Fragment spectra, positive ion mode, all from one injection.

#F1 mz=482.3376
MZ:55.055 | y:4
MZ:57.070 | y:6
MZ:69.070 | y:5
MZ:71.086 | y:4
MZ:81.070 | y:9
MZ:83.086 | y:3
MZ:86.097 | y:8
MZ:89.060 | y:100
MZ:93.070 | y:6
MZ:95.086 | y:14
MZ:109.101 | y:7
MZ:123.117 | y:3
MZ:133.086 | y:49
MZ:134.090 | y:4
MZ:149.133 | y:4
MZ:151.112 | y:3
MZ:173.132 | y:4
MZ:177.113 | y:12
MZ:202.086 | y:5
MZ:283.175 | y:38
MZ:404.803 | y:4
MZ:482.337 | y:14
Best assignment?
Low-mass fragments fit 133.086 C6H13O3+, 109.101 C8H13+, 95.086 C7H11+, 93.070 C7H9+, 89.060 C4H9O2+, 86.097 C5H12N+, 81.070 C6H9+, 69.070 C5H9+, 57.070 C4H9+. Often a marker: 133.086 (polyethylene glycol unit), 89.060 (polyethylene glycol unit); isomers are possible. It comes off at 419 s.

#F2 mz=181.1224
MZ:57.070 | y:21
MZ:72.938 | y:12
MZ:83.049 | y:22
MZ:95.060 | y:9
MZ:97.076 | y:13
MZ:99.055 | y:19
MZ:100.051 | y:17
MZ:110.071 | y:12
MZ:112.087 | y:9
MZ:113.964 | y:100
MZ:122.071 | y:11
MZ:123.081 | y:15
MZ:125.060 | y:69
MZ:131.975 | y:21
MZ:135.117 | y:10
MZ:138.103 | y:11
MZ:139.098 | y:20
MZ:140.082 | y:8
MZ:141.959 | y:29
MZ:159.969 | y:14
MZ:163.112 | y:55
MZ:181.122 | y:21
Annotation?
C11H17O2+; most likely C11H16O2 as [M+H]+. No structure assigned. It comes off at 427 s.

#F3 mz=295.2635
MZ:55.055 | y:38 | ann:C4H7+
MZ:57.070 | y:39 | ann:C4H9+
MZ:67.055 | y:49 | ann:C5H7+
MZ:69.070 | y:84 | ann:C5H9+
MZ:81.070 | y:100 | ann:C6H9+
MZ:83.086 | y:86 | ann:C6H11+
MZ:95.086 | y:93 | ann:C7H11+
MZ:97.101 | y:73 | ann:C7H13+ (loss of C12H22O2)
MZ:109.101 | y:54 | ann:C8H13+ (loss of C11H22O2)
MZ:111.117 | y:35 | ann:C8H15+ (loss of C11H20O2)
MZ:119.086 | y:35 | ann:C9H11+ (loss of C10H24O2)
MZ:121.101 | y:42
MZ:123.117 | y:28 | ann:C9H15+ (loss of C10H20O2)
MZ:133.101 | y:40 | ann:C10H13+ (loss of C9H22O2)
MZ:135.117 | y:42 | ann:C10H15+ (loss of C9H20O2)
MZ:147.117 | y:34 | ann:C11H15+ (loss of C8H20O2)
MZ:149.133 | y:42 | ann:C11H17+ (loss of C8H18O2)
MZ:161.133 | y:36 | ann:C12H17+ (loss of C7H18O2)
MZ:163.148 | y:28 | ann:C12H19+ (loss of C7H16O2)
MZ:175.148 | y:32
MZ:245.227 | y:96 | ann:C18H29+ (loss of CH6O2)
MZ:263.237 | y:65 | ann:C18H31O+ (loss of CH4O)
What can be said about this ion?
Tentatively the lipid FA 18:1;O methyl ester (C19H36O3, [M+H-H2O]+). Confidence 0.66. It comes off at 436 s.

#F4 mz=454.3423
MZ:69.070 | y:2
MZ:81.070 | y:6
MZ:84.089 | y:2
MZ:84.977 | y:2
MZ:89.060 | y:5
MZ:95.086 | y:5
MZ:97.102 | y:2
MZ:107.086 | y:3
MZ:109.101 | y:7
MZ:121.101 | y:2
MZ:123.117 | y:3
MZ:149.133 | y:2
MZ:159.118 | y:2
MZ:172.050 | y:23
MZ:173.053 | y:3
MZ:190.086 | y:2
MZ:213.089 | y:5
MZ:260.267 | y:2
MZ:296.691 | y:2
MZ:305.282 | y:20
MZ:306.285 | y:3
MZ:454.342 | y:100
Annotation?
Low-mass fragments fit 159.118 C12H15+, 149.133 C11H17+, 123.117 C9H15+, 109.101 C8H13+, 107.086 C8H11+, 97.102 C7H13+, 95.086 C7H11+, 89.060 C4H9O2+, 81.070 C6H9+, 69.070 C5H9+. Often a marker: 89.060 (polyethylene glycol unit); isomers are possible. It comes off at 419 s.

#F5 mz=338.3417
MZ:57.070 | y:4 | ann:C4H9+
MZ:60.045 | y:8 | ann:C2H6NO+
MZ:81.070 | y:3
MZ:83.086 | y:5 | ann:C6H11+
MZ:88.076 | y:7 | ann:C4H10NO+
MZ:95.086 | y:3
MZ:102.092 | y:4
MZ:256.264 | y:100 | ann:C16H34NO+ (loss of C6H10)
MZ:257.267 | y:15
MZ:338.342 | y:94 | ann:C22H44NO+ precursor
What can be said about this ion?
[M+H]+ of C22H43NO; probably N-cyclohexylhexadecanamide, CCCCCCCCCCCCCCCC(=O)NC1CCCCC1 or a near isomer. Class: Fatty Acyls. Confidence 0.73. It comes off at 437 s.
Possible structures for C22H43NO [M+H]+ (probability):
  N-cyclohexylhexadecanamide, CCCCCCCCCCCCCCCC(=O)NC1CCCCC1, p=73%
  something else, p=27%

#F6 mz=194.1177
MZ:58.066 | y:19 | ann:C3H8N+ (loss of C8H8O2)
MZ:59.061 | y:4
MZ:60.045 | y:7 | ann:C2H6NO+ (loss of C9H10O)
MZ:89.060 | y:30
MZ:93.070 | y:13 | ann:C7H9+ (loss of C4H7NO2)
MZ:97.076 | y:4
MZ:107.086 | y:9 | ann:C8H11+ (loss of C3H5NO2)
MZ:110.071 | y:5
MZ:111.092 | y:6
MZ:112.087 | y:6
MZ:123.067 | y:5
MZ:133.086 | y:7
MZ:135.044 | y:45 | ann:C8H7O2+ (loss of C3H9N)
MZ:135.117 | y:100 | ann:C10H15+ (loss of CHNO2)
MZ:136.047 | y:4
MZ:136.087 | y:9
MZ:136.120 | y:12
MZ:149.082 | y:7
MZ:151.098 | y:6
MZ:153.114 | y:5
MZ:179.093 | y:4
MZ:194.118 | y:85 | ann:C11H16NO2+ precursor
Which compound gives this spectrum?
Tentative composition C11H16NO2+. A better scan would help confirm this. Confidence 0.78. It comes off at 422 s.
Possible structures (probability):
  (3-carboxyphenyl)methyl-trimethylazanium, C[N+](C)(C)Cc1cccc(C(=O)O)c1 as [M]+, p=24%
  (4-carboxyphenyl)methyl-trimethylazanium, C[N+](C)(C)Cc1ccc(C(=O)O)cc1 as [M]+, p=13%
  1,3-Benzodioxolylbutanamine, CCC(N)Cc1ccc2c(c1)OCO2 as [M+H]+, p=5%
  something else, p=58%

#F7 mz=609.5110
MZ:67.055 | y:44 | ann:C5H7+
MZ:69.070 | y:14 | ann:C5H9+
MZ:81.070 | y:100 | ann:C6H9+
MZ:83.086 | y:16 | ann:C6H11+
MZ:93.070 | y:17 | ann:C7H9+
MZ:95.086 | y:98 | ann:C7H11+
MZ:97.101 | y:17 | ann:C7H13+
MZ:107.086 | y:20 | ann:C8H11+
MZ:109.101 | y:60 | ann:C8H13+
MZ:121.101 | y:37
MZ:123.117 | y:31 | ann:C9H15+
MZ:133.101 | y:17 | ann:C10H13+
MZ:135.117 | y:22 | ann:C10H15+
MZ:137.133 | y:16 | ann:C10H17+
MZ:147.117 | y:26 | ann:C11H15+
MZ:161.133 | y:24 | ann:C12H17+
MZ:165.091 | y:36 | ann:C10H13O2+
MZ:165.128 | y:18 | ann:C11H17O+
MZ:179.143 | y:16 | ann:C12H19O+
MZ:243.211 | y:20 | ann:C18H27+
MZ:261.222 | y:30 | ann:C18H29O+
MZ:279.232 | y:33 | ann:C18H31O2+
Annotation?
Tentative composition C37H69O6+. Confidence 0.74. It comes off at 442 s.

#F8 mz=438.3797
MZ:57.070 | y:10 | ann:C4H9+
MZ:69.070 | y:14 | ann:C5H9+
MZ:81.070 | y:37 | ann:C6H9+
MZ:89.060 | y:100
MZ:91.893 | y:8
MZ:93.070 | y:7 | ann:C7H9+
MZ:95.086 | y:24 | ann:C7H11+
MZ:105.070 | y:7 | ann:C8H9+
MZ:107.086 | y:14 | ann:C8H11+
MZ:109.101 | y:24 | ann:C8H13+
MZ:121.101 | y:13
MZ:123.117 | y:8 | ann:C9H15+
MZ:133.086 | y:69
MZ:134.089 | y:7
MZ:135.117 | y:9 | ann:C10H15+
MZ:147.117 | y:9 | ann:C11H15+
MZ:149.133 | y:9 | ann:C11H17+
MZ:151.096 | y:9 | ann:C6H15O4+
MZ:153.055 | y:19
MZ:165.091 | y:19 | ann:C10H13O2+
MZ:177.112 | y:8
MZ:239.149 | y:64 | ann:C10H23O6+ (loss of C13H29N)
What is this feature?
C23H52NO6+; most likely C23H48O6 as [M+NH4]+. No structure assigned. A better scan would help confirm this. Confidence 0.88. It comes off at 430 s.
Possible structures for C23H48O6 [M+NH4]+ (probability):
  2-[2-[2-[2-(2-tridecoxyethoxy)ethoxy]ethoxy]ethoxy]ethanol, CCCCCCCCCCCCCOCCOCCOCCOCCOCCO, p=15%
  CCCCCCCCCCCC(C)OCCOCCOCCOCCOCCO (in silico), p=11%
  something else, p=74%

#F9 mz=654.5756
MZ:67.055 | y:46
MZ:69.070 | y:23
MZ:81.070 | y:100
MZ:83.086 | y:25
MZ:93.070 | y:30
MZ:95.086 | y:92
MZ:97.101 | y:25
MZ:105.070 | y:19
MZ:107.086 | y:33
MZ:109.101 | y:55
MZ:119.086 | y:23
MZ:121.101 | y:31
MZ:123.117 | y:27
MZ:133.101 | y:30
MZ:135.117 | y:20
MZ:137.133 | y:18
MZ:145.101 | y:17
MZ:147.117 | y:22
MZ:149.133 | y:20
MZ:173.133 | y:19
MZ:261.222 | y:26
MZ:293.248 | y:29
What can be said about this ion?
Low-mass fragments fit 173.133 C13H17+, 149.133 C11H17+, 147.117 C11H15+, 145.101 C11H13+, 137.133 C10H17+, 135.117 C10H15+, 133.101 C10H13+, 123.117 C9H15+, 119.086 C9H11+, 109.101 C8H13+, 107.086 C8H11+, 105.070 C8H9+, 97.101 C7H13+, 95.086 C7H11+, 93.070 C7H9+, 83.086 C6H11+, 81.070 C6H9+, 69.070 C5H9+, 67.055 C5H7+. It comes off at 445 s.

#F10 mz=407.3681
MZ:69.070 | y:30 | ann:C5H9+
MZ:81.070 | y:48 | ann:C6H9+
MZ:83.086 | y:25 | ann:C6H11+
MZ:89.060 | y:94
MZ:95.086 | y:59 | ann:C7H11+
MZ:107.086 | y:36 | ann:C8H11+
MZ:109.101 | y:60 | ann:C8H13+
MZ:119.086 | y:18 | ann:C9H11+
MZ:121.101 | y:38
MZ:123.117 | y:31 | ann:C9H15+
MZ:133.086 | y:58
MZ:133.101 | y:19 | ann:C10H13+
MZ:135.117 | y:33 | ann:C10H15+
MZ:137.133 | y:17 | ann:C10H17+
MZ:147.117 | y:19 | ann:C11H15+
MZ:149.133 | y:24 | ann:C11H17+
MZ:151.075 | y:30
MZ:159.117 | y:17 | ann:C12H15+
MZ:161.133 | y:17 | ann:C12H17+
MZ:175.148 | y:17 | ann:C13H19+
MZ:195.123 | y:100
MZ:407.369 | y:22 | ann:C30H47+ precursor
Identity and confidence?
Composition C30H47+; not identified further. A better scan would help confirm this. Confidence 0.95. It comes off at 424 s.

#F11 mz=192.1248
MZ:59.061 | y:19 | ann:C2H7N2+ (loss of C7H7N3)
MZ:68.050 | y:22 | ann:C4H6N+ (loss of C5H8N4)
MZ:83.061 | y:26 | ann:C4H7N2+ (loss of C5H7N3)
MZ:108.056 | y:15 | ann:C5H6N3+ (loss of C4H8N2)
MZ:109.076 | y:37 | ann:C6H9N2+ (loss of C3H5N3)
MZ:110.071 | y:56 | ann:C5H8N3+ (loss of C4H6N2)
MZ:111.079 | y:25
MZ:111.092 | y:21 | ann:C6H11N2+ (loss of C3H3N3)
MZ:112.087 | y:33 | ann:C5H10N3+ (loss of C4H4N2)
MZ:122.071 | y:14 | ann:C6H8N3+ (loss of C3H6N2)
MZ:124.087 | y:17 | ann:C6H10N3+ (loss of C3H4N2)
MZ:125.082 | y:27 | ann:C5H9N4+ (loss of C4H5N)
MZ:126.066 | y:17
MZ:134.072 | y:31 | ann:C7H8N3+ (loss of C2H6N2)
MZ:135.044 | y:18
MZ:135.117 | y:77
MZ:136.087 | y:29 | ann:C7H10N3+ (loss of C2H4N2)
MZ:149.083 | y:85 | ann:C7H9N4+ (loss of C2H5N)
MZ:150.103 | y:44 | ann:C8H12N3+ (loss of CH2N2)
MZ:151.098 | y:90 | ann:C7H11N4+ (loss of C2H3N)
MZ:175.098 | y:20 | ann:C9H11N4+ (loss of NH3)
MZ:192.125 | y:100 | ann:C9H14N5+ precursor
Which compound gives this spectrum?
Tentative composition C9H14N5+. Confidence 0.88. It comes off at 428 s.

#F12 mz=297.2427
MZ:57.070 | y:11 | ann:C4H9+
MZ:60.045 | y:100
MZ:67.055 | y:19 | ann:C5H7+
MZ:69.070 | y:16 | ann:C5H9+
MZ:71.086 | y:12 | ann:C5H11+
MZ:81.070 | y:33 | ann:C6H9+
MZ:83.086 | y:17 | ann:C6H11+
MZ:85.101 | y:11 | ann:C6H13+
MZ:87.044 | y:12 | ann:C4H7O2+
MZ:88.022 | y:10
MZ:95.086 | y:36 | ann:C7H11+
MZ:97.065 | y:11 | ann:C6H9O+
MZ:100.076 | y:21
MZ:107.085 | y:10 | ann:C8H11+ (loss of C10H22O3)
MZ:109.101 | y:14 | ann:C8H13+ (loss of C10H20O3)
MZ:116.053 | y:41
MZ:119.086 | y:10 | ann:C9H11+ (loss of C9H22O3)
MZ:121.101 | y:15
MZ:135.117 | y:11 | ann:C10H15+ (loss of C8H18O3)
MZ:148.025 | y:12
MZ:184.889 | y:52
MZ:279.232 | y:15 | ann:C18H31O2+ (loss of H2O)
What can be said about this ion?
Composition C18H33O3+; not identified further. Confidence 0.99. It comes off at 418 s.

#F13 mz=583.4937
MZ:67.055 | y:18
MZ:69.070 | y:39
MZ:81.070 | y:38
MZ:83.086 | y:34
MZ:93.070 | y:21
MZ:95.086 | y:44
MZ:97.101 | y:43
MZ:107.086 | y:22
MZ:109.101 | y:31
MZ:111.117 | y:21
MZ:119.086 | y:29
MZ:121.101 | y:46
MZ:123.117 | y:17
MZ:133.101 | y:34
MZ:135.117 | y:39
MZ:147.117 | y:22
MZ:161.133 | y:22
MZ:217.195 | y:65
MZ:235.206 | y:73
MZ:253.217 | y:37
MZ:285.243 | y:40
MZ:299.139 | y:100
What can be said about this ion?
Low-mass fragments fit 161.133 C12H17+, 147.117 C11H15+, 135.117 C10H15+, 133.101 C10H13+, 123.117 C9H15+, 119.086 C9H11+, 111.117 C8H15+, 109.101 C8H13+, 107.086 C8H11+, 97.101 C7H13+, 95.086 C7H11+, 93.070 C7H9+, 83.086 C6H11+, 81.070 C6H9+, 69.070 C5H9+, 67.055 C5H7+. It comes off at 435 s.

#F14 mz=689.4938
MZ:57.034 | y:10 | ann:C3H5O+
MZ:57.070 | y:7 | ann:C4H9+
MZ:59.050 | y:98 | ann:C3H7O+
MZ:73.029 | y:18 | ann:C3H5O2+
MZ:73.065 | y:6 | ann:C4H9O+
MZ:81.070 | y:7 | ann:C6H9+
MZ:83.086 | y:5 | ann:C6H11+
MZ:85.065 | y:7 | ann:C5H9O+
MZ:87.044 | y:24 | ann:C4H7O2+
MZ:87.081 | y:6 | ann:C5H11O+
MZ:89.060 | y:100
MZ:90.063 | y:5
MZ:101.060 | y:17 | ann:C5H9O2+
MZ:103.076 | y:23 | ann:C5H11O2+
MZ:133.086 | y:39
MZ:147.102 | y:18 | ann:C7H15O3+
MZ:159.138 | y:6 | ann:C9H19O2+
MZ:177.112 | y:9
MZ:184.073 | y:14 | ann:C9H12O4+•
MZ:191.128 | y:9 | ann:C9H19O4+
MZ:205.144 | y:7 | ann:C10H21O4+
MZ:409.256 | y:8 | ann:C21H38NaO6+
Annotation?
Tentative composition C39H70NaO8+. Confidence 0.50. It comes off at 418 s.

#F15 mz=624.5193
MZ:67.055 | y:57 | ann:C5H7+
MZ:69.070 | y:30 | ann:C5H9+
MZ:79.055 | y:24 | ann:C6H7+
MZ:81.070 | y:100 | ann:C6H9+
MZ:83.086 | y:22 | ann:C6H11+
MZ:93.070 | y:36 | ann:C7H9+
MZ:95.086 | y:95 | ann:C7H11+
MZ:97.101 | y:23 | ann:C7H13+
MZ:105.070 | y:18 | ann:C8H9+
MZ:107.086 | y:23 | ann:C8H11+
MZ:109.101 | y:60 | ann:C8H13+
MZ:119.086 | y:28 | ann:C9H11+
MZ:121.101 | y:42
MZ:123.117 | y:38 | ann:C9H15+
MZ:131.086 | y:19 | ann:C10H11+
MZ:135.117 | y:20 | ann:C10H15+
MZ:147.117 | y:23 | ann:C11H15+
MZ:149.133 | y:23 | ann:C11H17+
MZ:161.133 | y:17 | ann:C12H17+
MZ:173.133 | y:17 | ann:C13H17+
MZ:279.233 | y:21 | ann:C18H31O2+
MZ:293.248 | y:23 | ann:C19H33O2+
Best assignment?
C37H70NO6+; most likely C37H66O6 as [M+NH4]+. No structure assigned. Confidence 0.88. It comes off at 434 s.

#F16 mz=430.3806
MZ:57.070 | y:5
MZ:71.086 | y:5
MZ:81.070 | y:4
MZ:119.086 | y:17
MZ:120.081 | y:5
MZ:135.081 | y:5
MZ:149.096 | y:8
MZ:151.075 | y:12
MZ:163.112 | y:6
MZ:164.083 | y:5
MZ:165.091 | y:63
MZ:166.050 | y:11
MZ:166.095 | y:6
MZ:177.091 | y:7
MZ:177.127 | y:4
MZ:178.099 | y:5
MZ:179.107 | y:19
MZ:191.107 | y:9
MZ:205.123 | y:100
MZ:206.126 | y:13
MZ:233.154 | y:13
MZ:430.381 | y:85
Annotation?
Low-mass fragments fit 165.091 C10H13O2+, 163.112 C11H15O+, 149.096 C10H13O+, 135.081 C9H11O+, 119.086 C9H11+, 71.086 C5H11+, 57.070 C4H9+. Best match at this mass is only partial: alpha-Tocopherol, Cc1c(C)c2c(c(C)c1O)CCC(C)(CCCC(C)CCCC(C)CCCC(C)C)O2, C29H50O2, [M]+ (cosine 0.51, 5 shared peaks). It comes off at 427 s.

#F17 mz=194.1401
MZ:59.061 | y:21 | ann:C2H7N2+ (loss of C7H9N3)
MZ:71.061 | y:26 | ann:C3H7N2+ (loss of C6H9N3)
MZ:89.060 | y:23
MZ:110.071 | y:30 | ann:C5H8N3+ (loss of C4H8N2)
MZ:111.092 | y:29 | ann:C6H11N2+ (loss of C3H5N3)
MZ:112.087 | y:32 | ann:C5H10N3+ (loss of C4H6N2)
MZ:113.082 | y:64 | ann:C4H9N4+ (loss of C5H7N)
MZ:124.087 | y:16 | ann:C6H10N3+ (loss of C3H6N2)
MZ:135.117 | y:82
MZ:136.087 | y:47 | ann:C7H10N3+ (loss of C2H6N2)
MZ:137.082 | y:51 | ann:C6H9N4+ (loss of C3H7N)
MZ:149.082 | y:25 | ann:C7H9N4+ (loss of C2H7N)
MZ:151.098 | y:22 | ann:C7H11N4+ (loss of C2H5N)
MZ:152.119 | y:17 | ann:C8H14N3+ (loss of CH2N2)
MZ:153.114 | y:24 | ann:C7H13N4+ (loss of C2H3N)
MZ:154.109 | y:100 | ann:C6H12N5+ (loss of C3H4)
MZ:155.093 | y:40
MZ:161.082 | y:21
MZ:177.114 | y:30
MZ:178.109 | y:58 | ann:C8H12N5+ (loss of CH4)
MZ:179.093 | y:39
MZ:194.140 | y:31 | ann:C9H16N5+ precursor
Annotation?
Tentative composition C9H16N5+. Confidence 0.57. It comes off at 442 s.

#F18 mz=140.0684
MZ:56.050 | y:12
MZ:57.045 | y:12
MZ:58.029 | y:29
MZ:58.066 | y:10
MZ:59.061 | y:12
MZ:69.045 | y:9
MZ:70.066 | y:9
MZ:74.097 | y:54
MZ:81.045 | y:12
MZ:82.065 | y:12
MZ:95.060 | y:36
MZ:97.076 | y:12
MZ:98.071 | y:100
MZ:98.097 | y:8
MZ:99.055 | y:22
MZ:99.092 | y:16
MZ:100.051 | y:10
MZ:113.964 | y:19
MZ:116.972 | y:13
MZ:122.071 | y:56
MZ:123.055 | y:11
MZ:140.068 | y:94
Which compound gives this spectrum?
Composition C5H11NNaO2+; not identified further. This ion alone may not settle the call. It comes off at 420 s.

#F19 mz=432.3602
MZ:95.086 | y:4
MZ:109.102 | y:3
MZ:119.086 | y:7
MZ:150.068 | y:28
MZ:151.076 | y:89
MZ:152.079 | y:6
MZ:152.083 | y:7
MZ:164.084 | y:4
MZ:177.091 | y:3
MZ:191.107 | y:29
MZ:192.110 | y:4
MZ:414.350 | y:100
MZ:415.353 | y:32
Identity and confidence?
Neutral losses: H2O to 414.350. Low-mass fragments fit 151.076 C9H11O2+, 119.086 C9H11+. It comes off at 420 s.

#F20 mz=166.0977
MZ:56.050 | y:6 | ann:C3H6N+ (loss of C5H6N2O)
MZ:59.061 | y:12 | ann:C2H7N2+ (loss of C6H5NO)
MZ:70.066 | y:5 | ann:C4H8N+ (loss of C4H4N2O)
MZ:81.045 | y:7 | ann:C4H5N2+ (loss of C4H7NO)
MZ:83.024 | y:20 | ann:C3H3N2O+ (loss of C5H9N)
MZ:83.061 | y:18 | ann:C4H7N2+ (loss of C4H5NO)
MZ:85.076 | y:6 | ann:C4H9N2+ (loss of C4H3NO)
MZ:97.076 | y:7 | ann:C5H9N2+ (loss of C3H3NO)
MZ:107.061 | y:9 | ann:C6H7N2+ (loss of C2H5NO)
MZ:109.076 | y:14 | ann:C6H9N2+ (loss of C2H3NO)
MZ:111.092 | y:5 | ann:C6H11N2+ (loss of C2HNO)
MZ:120.081 | y:6
MZ:122.071 | y:16 | ann:C6H8N3+ (loss of C2H4O)
MZ:123.092 | y:6 | ann:C7H11N2+ (loss of HNCO)
MZ:124.051 | y:6 | ann:C5H6N3O+ (loss of C3H6)
MZ:124.087 | y:100 | ann:C6H10N3+ (loss of C2H2O)
MZ:125.082 | y:71
MZ:126.103 | y:6
MZ:138.103 | y:7 | ann:C7H12N3+ (loss of CO)
MZ:148.087 | y:14 | ann:C8H10N3+ (loss of H2O)
MZ:150.103 | y:13
MZ:166.098 | y:21 | ann:C8H12N3O+ precursor
Identity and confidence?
C8H12N3O+; most likely C8H11N3O as [M+H]+. No structure assigned. Confidence 0.86. It comes off at 427 s.
Possible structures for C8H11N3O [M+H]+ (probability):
  N-(2,5-dimethylpyrimidin-4-yl)acetamide, CC(=O)Nc1nc(C)ncc1C (in silico), p=9%
  CC(=O)Nc1cnc(C)nc1C (in silico), p=4%
  CC(=O)Nc1nc(C)cnc1C (in silico), p=4%
  something else, p=83%

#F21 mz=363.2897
MZ:57.070 | y:20 | ann:C4H9+
MZ:69.070 | y:8 | ann:C5H9+
MZ:71.086 | y:8 | ann:C5H11+
MZ:73.029 | y:13 | ann:C3H5O2+
MZ:79.054 | y:8 | ann:C6H7+
MZ:81.070 | y:14 | ann:C6H9+
MZ:89.060 | y:85
MZ:91.890 | y:13
MZ:95.085 | y:8 | ann:C7H11+
MZ:97.065 | y:10 | ann:C6H9O+
MZ:99.080 | y:8 | ann:C6H11O+
MZ:107.086 | y:13 | ann:C8H11+
MZ:109.101 | y:10 | ann:C8H13+
MZ:121.101 | y:8
MZ:123.081 | y:55 | ann:C8H11O+
MZ:133.086 | y:18
MZ:149.023 | y:13
MZ:151.097 | y:85
MZ:179.143 | y:65 | ann:C12H19O+ (loss of C11H20O2)
MZ:180.146 | y:9
MZ:309.077 | y:8
MZ:363.289 | y:100 | ann:C23H39O3+ precursor
Best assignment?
Composition C23H39O3+; not identified further. Confidence 0.93. It comes off at 436 s.
Possible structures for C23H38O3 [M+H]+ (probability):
  methyl 11-(3,4-dimethyl-5-pentylfuran-2-yl)undec-10-enoate, CCCCCc1oc(C=CCCCCCCCCC(=O)OC)c(C)c1C, p=12%
  something else, p=88%

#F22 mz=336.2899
MZ:55.055 | y:46 | ann:C4H7+
MZ:57.070 | y:35 | ann:C4H9+
MZ:67.055 | y:25 | ann:C5H7+
MZ:69.070 | y:50 | ann:C5H9+
MZ:72.081 | y:100 | ann:C4H10N+
MZ:81.070 | y:58 | ann:C6H9+
MZ:83.086 | y:49 | ann:C6H11+
MZ:89.060 | y:65
MZ:93.070 | y:27 | ann:C7H9+
MZ:95.086 | y:40 | ann:C7H11+
MZ:97.065 | y:25 | ann:C6H9O+
MZ:97.101 | y:34 | ann:C7H13+
MZ:98.060 | y:81 | ann:C5H8NO+
MZ:107.086 | y:33 | ann:C8H11+
MZ:109.101 | y:50 | ann:C8H13+
MZ:121.101 | y:27
MZ:123.117 | y:25 | ann:C9H15+
MZ:149.132 | y:24 | ann:C11H17+ (loss of C10H21NO2)
MZ:151.097 | y:76
MZ:161.133 | y:30 | ann:C12H17+ (loss of C9H21NO2)
MZ:256.264 | y:94 | ann:C16H34NO+ (loss of C5H4O)
MZ:336.290 | y:48 | ann:C21H38NO2+ precursor
Identity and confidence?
Tentative composition C21H38NO2+. This ion alone may not settle the call. Confidence 0.83. It comes off at 435 s.

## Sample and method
Organism or sample type: Mus musculus
Mass spectrometer: Q Exactive
Preparation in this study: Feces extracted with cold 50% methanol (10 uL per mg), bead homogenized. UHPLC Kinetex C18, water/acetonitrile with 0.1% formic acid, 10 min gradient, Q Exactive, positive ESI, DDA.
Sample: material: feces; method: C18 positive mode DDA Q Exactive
Project: Maternal Infant Mouse Antibiotics
Repository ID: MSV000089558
